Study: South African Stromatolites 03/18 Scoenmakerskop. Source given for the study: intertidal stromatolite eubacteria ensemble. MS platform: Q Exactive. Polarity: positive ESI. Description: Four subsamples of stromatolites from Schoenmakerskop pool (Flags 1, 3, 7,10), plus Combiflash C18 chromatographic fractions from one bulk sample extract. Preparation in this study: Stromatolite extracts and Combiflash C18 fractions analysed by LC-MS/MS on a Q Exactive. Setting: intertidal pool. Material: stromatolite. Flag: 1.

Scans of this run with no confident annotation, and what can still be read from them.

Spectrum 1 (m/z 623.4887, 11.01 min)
dominant (> 20 %) at m/z 137.0599 [C8H9O2+] 161.0598 [C10H9O2+] 233.0810 [C13H13O4+] 473.4357 [C32H57O2+] 539.4463 [C36H59O3+ (loss of CH8O4)].
intermediate (5–20 %) at m/z 151.0755 [C9H11O2+] 175.0753 [C11H11O2+] 203.0702 [C12H11O3+] 497.4365 [C34H57O2+] 551.4454 [C37H59O3+ (loss of H8O4)] 569.4547.
minor (≤ 5 %) at m/z 81.0339 83.0857 85.1013.
Call: Ion C37H67O7+, likely [M+H]+ of C37H66O7; structure open.

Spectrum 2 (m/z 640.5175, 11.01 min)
dominant (> 20 %) at m/z 137.0599 [C8H9O2+] 161.0603 [C10H9O2+] 473.4360 [C32H57O2+] 539.4442.
intermediate (5–20 %) at m/z 151.0754 [C9H11O2+] 203.0706 [C12H11O3+] 233.0815 [C13H13O4+] 497.4356 [C34H57O2+] 551.4427 569.4581 [C37H61O4+ (loss of H9NO3)].
minor (≤ 5 %) at m/z 91.9048 163.0758 175.0753 [C11H11O2+] 473.5045.
Call: Ion C37H70NO7+, likely [M+NH4]+ of C37H66O7; structure open.

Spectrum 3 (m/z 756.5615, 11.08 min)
dominant (> 20 %) at m/z 95.0857 [C7H11+] 309.2427 [C19H33O3+] 311.2581 [C19H35O3+] 545.4564 [C33H62NaO4+].
intermediate (5–20 %) at m/z 81.0701 [C6H9+] 83.0857 [C6H11+] 93.0700 [C7H9+] 97.1012 [C7H13+] 109.1012 [C8H13+] 121.1012 [C9H13+] 123.1169 [C9H15+] 135.1169 [C10H15+] 137.1328 [C10H17+] 235.2063 [C16H27O+].
Call: A weak lead: HexCer 34:0;O4, C40H79NO10, [M+Na]+. This ion alone may not settle the call.

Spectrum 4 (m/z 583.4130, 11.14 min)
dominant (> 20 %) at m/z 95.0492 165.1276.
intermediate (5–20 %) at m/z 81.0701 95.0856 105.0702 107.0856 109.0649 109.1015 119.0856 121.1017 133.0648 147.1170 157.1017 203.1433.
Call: Ranked ion formulas (unconfirmed): C33H60O6P+ (100% of fragment height); C40H55O3+ (100% of fragment height). The first would be C33H59O6P as [M+H]+. Under C33H60O6P+: fragment formulas: 203.1433 C14H19O+, 165.1276 C11H17O+, 157.1017 C12H13+, 147.1170 C11H15+, 133.0648 C9H9O+, 121.1017 C9H13+, 119.0856 C9H11+, 109.1015 C8H13+, 109.0649 C7H9O+, 107.0856 C8H11+, 105.0702 C8H9+, 95.0856 C7H11+, 95.0492 C6H7O+, 81.0701 C6H9+. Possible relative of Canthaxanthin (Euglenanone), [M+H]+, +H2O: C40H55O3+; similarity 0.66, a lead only.

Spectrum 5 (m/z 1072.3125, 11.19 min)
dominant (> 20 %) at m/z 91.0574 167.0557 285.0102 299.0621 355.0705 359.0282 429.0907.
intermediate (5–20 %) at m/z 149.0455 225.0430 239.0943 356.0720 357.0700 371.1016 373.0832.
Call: Likely siloxane background ion.

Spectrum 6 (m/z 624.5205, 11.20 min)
dominant (> 20 %) at m/z 81.0700 [C6H9+] 95.0858 [C7H11+] 133.1011 [C10H13+] 147.1171 [C11H15+] 161.1325 [C12H17+] 241.1956 [C18H25+] 259.2060 [C18H27O+] 313.2740 [C19H37O3+] 333.2419 [C21H33O3+].
intermediate (5–20 %) at m/z 93.0698 [C7H9+] 105.0701 [C8H9+] 109.1014 [C8H13+] 121.1014 [C9H13+] 175.1486 [C13H19+].
Call: Best ion formula, uncertain: C37H70NO6+.

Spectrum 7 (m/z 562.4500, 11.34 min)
dominant (> 20 %) at m/z 105.0006 [C3H5O2S+].
intermediate (5–20 %) at m/z 83.0857 [C6H11+] 85.1014 [C6H13+] 97.1014 [C7H13+] 111.1171 [C8H15+] 123.0110 [C3H7O3S+] 273.1891 [C15H29O2S+] 345.2106 531.4103 [C30H59O5S+ (loss of CH5N)].
minor (≤ 5 %) at m/z 77.0058 81.0701 91.9070 291.1995 [C15H31O3S+] 410.4627.
Call: Ion C31H64NO5S+, likely [M+NH4]+ of C31H60O5S; structure open.

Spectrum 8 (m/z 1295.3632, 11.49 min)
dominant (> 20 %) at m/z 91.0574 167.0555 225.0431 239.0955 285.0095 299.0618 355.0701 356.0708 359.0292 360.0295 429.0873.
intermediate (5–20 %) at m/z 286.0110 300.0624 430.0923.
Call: Likely siloxane background ion.
